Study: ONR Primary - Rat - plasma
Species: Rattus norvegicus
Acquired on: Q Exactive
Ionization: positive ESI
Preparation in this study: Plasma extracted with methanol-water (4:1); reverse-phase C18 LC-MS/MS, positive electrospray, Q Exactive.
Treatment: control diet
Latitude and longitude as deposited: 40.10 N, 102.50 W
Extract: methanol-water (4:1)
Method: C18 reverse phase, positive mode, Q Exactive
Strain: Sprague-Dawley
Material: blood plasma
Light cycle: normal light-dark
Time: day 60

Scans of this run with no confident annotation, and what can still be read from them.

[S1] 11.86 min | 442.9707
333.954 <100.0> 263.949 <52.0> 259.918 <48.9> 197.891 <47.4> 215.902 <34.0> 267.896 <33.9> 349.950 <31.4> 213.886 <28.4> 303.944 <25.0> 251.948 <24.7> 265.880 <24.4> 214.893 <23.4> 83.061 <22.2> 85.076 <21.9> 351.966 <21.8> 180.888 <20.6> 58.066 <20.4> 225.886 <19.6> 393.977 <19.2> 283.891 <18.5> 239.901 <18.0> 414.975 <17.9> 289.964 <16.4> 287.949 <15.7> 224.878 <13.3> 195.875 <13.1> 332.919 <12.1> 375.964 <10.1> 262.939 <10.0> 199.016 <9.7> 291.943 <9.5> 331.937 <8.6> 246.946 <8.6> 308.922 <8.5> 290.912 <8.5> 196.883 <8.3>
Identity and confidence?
Likely inorganic or metal-containing ion. (p = 0.80)

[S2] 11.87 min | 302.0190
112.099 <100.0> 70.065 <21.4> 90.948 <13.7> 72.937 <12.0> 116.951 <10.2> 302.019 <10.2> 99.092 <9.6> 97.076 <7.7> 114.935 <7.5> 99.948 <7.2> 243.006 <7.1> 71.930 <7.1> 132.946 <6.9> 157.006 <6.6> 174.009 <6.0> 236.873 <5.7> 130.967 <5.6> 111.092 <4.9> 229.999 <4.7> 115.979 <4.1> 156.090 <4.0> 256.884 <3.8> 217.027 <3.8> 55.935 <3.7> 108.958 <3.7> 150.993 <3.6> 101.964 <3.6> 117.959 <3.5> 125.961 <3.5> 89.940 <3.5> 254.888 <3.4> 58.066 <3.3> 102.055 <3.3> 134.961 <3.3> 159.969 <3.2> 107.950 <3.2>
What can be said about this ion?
Likely inorganic or metal-containing ion. A better scan would help confirm this. (p = 0.78)

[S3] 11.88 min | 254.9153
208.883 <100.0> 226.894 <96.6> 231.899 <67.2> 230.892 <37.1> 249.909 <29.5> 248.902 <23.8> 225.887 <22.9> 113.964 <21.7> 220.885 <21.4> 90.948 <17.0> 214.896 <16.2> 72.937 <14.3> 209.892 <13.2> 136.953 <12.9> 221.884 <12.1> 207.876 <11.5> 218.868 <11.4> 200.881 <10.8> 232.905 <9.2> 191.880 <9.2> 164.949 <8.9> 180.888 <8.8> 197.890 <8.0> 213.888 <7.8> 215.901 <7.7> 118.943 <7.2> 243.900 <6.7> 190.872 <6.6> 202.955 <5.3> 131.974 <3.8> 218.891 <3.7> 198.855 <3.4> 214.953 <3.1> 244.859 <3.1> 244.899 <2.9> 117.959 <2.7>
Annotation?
Likely inorganic or metal-containing ion. (p = 0.80)

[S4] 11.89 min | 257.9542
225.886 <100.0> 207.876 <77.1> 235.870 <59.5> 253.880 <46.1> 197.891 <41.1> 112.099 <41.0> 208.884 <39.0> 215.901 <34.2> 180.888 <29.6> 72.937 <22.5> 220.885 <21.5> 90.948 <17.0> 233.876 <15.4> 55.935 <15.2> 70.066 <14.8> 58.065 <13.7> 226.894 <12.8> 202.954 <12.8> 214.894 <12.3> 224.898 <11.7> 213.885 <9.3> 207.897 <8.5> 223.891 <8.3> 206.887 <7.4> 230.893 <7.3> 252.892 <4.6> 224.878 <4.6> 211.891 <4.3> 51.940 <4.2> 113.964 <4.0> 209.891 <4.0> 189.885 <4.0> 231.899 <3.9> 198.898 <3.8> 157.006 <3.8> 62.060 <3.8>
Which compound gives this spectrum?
Likely inorganic or metal-containing ion. (p = 0.80)

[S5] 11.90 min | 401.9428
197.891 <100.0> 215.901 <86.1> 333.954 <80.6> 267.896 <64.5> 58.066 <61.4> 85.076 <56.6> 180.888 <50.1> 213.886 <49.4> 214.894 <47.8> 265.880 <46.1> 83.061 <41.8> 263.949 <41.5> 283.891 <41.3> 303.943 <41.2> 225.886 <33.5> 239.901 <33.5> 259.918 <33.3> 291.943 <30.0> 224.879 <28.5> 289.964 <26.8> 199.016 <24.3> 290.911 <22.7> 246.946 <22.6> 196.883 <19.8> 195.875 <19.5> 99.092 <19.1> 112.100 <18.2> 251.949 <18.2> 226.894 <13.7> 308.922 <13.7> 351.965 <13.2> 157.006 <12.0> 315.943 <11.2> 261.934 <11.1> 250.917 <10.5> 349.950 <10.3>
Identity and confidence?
Likely inorganic or metal-containing ion. (p = 0.80)

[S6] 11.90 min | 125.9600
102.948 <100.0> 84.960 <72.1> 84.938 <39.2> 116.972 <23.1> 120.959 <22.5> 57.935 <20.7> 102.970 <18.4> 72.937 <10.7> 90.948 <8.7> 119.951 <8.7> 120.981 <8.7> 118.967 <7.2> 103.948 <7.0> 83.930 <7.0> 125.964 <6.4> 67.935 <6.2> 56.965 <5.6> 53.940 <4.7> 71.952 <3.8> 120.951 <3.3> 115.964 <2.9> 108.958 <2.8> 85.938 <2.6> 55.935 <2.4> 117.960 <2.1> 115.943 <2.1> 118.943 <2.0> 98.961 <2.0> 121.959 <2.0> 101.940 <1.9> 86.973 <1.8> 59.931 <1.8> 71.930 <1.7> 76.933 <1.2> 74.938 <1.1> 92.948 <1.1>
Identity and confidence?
Likely inorganic or metal-containing ion. (p = 0.80)

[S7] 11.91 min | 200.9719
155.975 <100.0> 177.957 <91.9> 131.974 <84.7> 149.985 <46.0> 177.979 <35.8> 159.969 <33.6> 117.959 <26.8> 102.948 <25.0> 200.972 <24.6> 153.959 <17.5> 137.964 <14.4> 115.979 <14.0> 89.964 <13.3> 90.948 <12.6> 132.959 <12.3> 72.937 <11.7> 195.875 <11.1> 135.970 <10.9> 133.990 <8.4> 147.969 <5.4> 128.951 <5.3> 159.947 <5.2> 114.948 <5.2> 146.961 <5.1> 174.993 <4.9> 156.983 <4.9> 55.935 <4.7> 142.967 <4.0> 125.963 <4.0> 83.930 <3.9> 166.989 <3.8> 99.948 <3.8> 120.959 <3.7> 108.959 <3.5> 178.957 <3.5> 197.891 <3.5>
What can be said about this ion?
Likely inorganic or metal-containing ion. (p = 0.80)

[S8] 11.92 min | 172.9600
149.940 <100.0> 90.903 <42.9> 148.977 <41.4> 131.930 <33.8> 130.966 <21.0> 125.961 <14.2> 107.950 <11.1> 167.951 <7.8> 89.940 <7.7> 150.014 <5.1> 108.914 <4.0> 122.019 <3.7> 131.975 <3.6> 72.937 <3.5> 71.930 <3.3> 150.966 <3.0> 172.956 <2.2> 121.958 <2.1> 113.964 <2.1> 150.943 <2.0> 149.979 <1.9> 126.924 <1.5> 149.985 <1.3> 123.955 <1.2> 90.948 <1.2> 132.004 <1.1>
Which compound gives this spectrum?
Likely inorganic or metal-containing ion. (p = 0.80)

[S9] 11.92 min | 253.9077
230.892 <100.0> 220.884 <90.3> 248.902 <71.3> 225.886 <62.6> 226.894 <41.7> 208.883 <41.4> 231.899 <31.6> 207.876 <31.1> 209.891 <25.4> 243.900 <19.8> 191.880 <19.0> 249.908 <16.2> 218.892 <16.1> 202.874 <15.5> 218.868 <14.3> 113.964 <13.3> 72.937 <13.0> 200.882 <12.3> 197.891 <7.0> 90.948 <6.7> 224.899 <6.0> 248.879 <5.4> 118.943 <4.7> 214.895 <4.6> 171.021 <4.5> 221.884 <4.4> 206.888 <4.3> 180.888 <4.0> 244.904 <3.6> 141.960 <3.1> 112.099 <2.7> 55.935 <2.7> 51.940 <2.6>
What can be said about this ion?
Likely inorganic or metal-containing ion. (p = 0.80)

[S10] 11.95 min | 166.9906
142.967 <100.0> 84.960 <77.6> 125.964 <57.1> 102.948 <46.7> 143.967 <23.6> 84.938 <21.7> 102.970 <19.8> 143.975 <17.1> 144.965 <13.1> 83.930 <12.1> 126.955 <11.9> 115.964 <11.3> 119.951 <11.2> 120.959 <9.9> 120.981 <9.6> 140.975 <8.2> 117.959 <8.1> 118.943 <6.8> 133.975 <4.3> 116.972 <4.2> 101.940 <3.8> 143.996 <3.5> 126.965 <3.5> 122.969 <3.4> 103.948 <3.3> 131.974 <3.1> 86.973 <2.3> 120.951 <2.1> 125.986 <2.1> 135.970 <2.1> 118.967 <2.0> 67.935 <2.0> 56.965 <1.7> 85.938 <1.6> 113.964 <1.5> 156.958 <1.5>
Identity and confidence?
Likely inorganic or metal-containing ion. (p = 0.80)

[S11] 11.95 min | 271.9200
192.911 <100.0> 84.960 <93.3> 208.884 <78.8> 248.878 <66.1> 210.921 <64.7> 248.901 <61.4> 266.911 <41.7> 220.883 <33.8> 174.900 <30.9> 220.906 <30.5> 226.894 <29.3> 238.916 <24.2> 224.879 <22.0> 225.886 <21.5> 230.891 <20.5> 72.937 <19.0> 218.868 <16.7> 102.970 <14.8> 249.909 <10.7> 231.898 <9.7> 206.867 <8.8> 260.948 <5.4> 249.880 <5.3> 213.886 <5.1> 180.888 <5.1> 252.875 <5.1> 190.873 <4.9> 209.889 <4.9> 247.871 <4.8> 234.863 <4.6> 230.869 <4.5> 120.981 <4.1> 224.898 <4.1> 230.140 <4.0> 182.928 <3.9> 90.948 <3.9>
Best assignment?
Likely inorganic or metal-containing ion. (p = 0.80)

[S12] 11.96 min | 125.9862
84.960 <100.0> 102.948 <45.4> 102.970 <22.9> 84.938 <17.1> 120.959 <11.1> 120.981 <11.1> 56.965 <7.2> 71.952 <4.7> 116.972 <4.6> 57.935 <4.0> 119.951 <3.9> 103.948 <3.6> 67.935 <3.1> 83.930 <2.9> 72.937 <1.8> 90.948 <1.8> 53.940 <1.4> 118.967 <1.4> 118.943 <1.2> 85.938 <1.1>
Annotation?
Likely inorganic or metal-containing ion. (p = 0.80)

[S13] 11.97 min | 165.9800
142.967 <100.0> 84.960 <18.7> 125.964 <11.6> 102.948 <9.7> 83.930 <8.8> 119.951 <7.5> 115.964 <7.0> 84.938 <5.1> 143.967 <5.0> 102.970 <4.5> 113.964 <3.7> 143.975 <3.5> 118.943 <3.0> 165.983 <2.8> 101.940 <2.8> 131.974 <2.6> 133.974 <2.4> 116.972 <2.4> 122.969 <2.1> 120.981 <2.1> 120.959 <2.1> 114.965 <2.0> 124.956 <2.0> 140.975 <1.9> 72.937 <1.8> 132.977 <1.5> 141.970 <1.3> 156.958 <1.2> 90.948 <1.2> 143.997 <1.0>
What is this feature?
Likely inorganic or metal-containing ion. (p = 0.80)

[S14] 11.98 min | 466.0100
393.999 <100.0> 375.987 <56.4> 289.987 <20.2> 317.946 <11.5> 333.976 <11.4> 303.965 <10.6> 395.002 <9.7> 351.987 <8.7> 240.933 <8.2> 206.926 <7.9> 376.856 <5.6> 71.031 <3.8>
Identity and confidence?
Likely inorganic or metal-containing ion. (p = 0.80)

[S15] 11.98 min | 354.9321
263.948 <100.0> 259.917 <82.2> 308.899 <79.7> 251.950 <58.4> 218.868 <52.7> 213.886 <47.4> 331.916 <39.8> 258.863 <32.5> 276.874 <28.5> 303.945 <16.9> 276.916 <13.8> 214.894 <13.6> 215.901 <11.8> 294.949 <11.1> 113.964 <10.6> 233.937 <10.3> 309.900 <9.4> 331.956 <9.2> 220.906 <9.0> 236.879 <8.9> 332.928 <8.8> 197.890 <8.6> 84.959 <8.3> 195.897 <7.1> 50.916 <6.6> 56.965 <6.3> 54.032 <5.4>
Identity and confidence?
Likely inorganic or metal-containing ion. (p = 0.80)

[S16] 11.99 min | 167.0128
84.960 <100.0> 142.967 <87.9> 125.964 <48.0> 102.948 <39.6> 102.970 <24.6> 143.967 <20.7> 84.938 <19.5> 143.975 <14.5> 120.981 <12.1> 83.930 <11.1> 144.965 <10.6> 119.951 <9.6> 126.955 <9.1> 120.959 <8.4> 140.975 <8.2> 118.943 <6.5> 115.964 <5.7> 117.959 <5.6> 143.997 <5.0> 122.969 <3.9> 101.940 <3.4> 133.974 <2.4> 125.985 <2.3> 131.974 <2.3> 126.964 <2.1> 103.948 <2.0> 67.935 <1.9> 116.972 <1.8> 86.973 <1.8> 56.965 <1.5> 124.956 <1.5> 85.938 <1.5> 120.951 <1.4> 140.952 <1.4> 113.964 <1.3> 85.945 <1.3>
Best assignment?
Likely inorganic or metal-containing ion. (p = 0.80)
